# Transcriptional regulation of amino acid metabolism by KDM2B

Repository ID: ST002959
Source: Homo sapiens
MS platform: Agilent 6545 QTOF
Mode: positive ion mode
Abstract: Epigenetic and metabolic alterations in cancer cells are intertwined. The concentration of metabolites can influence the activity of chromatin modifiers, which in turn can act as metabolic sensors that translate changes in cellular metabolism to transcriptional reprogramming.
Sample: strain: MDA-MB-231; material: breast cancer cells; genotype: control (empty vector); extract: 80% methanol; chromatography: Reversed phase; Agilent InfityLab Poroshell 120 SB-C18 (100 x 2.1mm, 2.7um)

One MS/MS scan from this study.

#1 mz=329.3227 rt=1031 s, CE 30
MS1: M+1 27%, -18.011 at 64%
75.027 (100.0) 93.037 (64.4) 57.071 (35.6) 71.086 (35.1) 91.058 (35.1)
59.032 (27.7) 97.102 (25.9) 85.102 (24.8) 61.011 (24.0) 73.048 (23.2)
Best ion formula, uncertain: C20H42NO2+. The selected precursor is its M+1 isotope peak.
